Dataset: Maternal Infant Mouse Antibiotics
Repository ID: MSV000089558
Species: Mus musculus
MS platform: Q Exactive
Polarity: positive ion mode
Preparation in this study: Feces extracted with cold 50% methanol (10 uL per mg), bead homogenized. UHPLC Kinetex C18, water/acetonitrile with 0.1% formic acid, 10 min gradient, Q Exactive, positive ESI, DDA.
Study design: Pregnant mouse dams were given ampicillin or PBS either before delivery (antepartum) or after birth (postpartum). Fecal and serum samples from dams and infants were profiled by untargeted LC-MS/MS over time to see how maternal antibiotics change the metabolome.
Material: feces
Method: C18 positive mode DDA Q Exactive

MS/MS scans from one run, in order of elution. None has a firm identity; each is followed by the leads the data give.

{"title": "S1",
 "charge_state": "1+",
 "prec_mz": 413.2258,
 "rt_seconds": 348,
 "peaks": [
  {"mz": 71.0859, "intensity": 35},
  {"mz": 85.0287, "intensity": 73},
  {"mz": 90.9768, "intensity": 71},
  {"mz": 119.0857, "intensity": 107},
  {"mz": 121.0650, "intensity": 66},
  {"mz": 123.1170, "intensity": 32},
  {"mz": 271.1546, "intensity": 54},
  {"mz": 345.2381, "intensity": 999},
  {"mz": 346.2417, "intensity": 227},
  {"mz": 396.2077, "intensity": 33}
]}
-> Fragments with one fitting formula: 121.0650 C8H9O+, 119.0857 C9H11+, 85.0287 C4H5O2+. No formula scored well. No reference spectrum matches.

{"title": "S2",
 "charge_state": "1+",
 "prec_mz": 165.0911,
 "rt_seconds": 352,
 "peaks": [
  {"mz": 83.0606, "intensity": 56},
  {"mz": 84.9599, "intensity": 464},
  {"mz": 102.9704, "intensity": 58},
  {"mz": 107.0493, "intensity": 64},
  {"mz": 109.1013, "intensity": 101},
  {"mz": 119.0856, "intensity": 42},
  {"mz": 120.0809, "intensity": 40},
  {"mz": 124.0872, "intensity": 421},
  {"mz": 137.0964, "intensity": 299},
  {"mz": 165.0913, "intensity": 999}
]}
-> C10H13O2+; most likely C10H12O2 as [M+H]+. No structure assigned.

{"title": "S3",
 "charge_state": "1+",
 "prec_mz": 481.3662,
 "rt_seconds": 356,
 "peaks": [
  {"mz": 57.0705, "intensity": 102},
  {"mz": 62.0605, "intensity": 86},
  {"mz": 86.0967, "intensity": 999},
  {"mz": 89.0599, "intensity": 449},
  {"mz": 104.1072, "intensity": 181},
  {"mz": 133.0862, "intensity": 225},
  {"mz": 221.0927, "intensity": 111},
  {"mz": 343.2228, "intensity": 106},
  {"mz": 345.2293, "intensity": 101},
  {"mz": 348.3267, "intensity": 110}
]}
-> Fragments with one fitting formula: 133.0862 C6H13O3+, 104.1072 C5H14NO+, 89.0599 C4H9O2+, 86.0967 C5H12N+, 62.0605 C2H8NO+. No formula scored well. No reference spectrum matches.

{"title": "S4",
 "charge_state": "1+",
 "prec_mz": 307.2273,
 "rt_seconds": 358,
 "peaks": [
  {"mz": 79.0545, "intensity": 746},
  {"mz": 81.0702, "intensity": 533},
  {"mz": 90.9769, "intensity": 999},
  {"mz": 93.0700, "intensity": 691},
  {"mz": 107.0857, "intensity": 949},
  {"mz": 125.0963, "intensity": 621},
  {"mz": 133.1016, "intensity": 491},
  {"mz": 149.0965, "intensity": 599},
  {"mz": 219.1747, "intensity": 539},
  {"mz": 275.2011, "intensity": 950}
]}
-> The ion is C19H31O3+.
Peak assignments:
  275.2011 C18H27O2+ loss of CH4O
  219.1747 C15H23O+ loss of C4H8O2
  149.0965 C10H13O+ loss of C9H18O2
  133.1016 C10H13+ loss of C9H18O3
  125.0963 C8H13O+ loss of C11H18O2
  107.0857 C8H11+
  93.0700 C7H9+
  81.0702 C6H9+
  79.0545 C6H7+

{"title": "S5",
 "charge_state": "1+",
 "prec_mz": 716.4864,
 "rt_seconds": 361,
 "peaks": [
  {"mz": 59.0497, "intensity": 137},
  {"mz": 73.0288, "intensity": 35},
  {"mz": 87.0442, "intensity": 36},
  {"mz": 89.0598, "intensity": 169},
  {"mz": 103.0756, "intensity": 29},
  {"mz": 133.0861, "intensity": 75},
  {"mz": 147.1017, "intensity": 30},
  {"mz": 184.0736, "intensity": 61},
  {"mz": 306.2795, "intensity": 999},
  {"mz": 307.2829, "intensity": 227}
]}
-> Fragments with one fitting formula: 133.0861 C6H13O3+, 89.0598 C4H9O2+, 59.0497 C3H7O+. No formula scored well. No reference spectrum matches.

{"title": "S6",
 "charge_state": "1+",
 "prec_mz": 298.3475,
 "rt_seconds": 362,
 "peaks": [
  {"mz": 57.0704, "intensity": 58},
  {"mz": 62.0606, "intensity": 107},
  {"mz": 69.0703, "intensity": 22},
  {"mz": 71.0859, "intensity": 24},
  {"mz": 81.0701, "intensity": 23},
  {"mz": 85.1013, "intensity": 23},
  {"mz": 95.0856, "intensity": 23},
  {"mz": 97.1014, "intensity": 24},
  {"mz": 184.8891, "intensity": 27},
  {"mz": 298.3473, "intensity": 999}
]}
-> Ion formula probably C20H44N+. This scan alone may not settle the call.

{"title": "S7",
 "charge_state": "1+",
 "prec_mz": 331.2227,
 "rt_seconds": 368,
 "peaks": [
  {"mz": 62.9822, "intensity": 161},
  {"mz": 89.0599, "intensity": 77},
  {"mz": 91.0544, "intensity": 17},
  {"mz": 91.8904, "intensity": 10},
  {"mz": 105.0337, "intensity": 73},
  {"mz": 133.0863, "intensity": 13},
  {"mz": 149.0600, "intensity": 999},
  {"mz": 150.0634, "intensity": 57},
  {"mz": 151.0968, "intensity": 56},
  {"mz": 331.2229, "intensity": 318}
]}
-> Tentative formulas, best first: C16H31N2O5+ (score 0.51, explains 82%). The first would be C16H30N2O5 as [M+H]+. Assuming C16H31N2O5+: fragment formulas: 151.0968 C6H15O4+, 149.0600 C9H9O2+, 105.0337 C7H5O+, 89.0599 C4H9O2+. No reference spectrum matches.

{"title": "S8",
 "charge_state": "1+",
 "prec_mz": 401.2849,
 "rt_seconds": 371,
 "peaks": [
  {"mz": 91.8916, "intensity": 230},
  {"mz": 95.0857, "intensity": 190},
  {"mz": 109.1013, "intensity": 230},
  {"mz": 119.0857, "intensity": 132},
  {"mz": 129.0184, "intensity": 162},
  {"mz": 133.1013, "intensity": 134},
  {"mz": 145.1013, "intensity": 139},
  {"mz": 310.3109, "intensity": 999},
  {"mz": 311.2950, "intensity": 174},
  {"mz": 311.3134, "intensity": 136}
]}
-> Fragments with one fitting formula: 145.1013 C11H13+, 133.1013 C10H13+, 129.0184 C5H5O4+, 119.0857 C9H11+, 109.1013 C8H13+, 95.0857 C7H11+. No formula scored well. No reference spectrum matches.
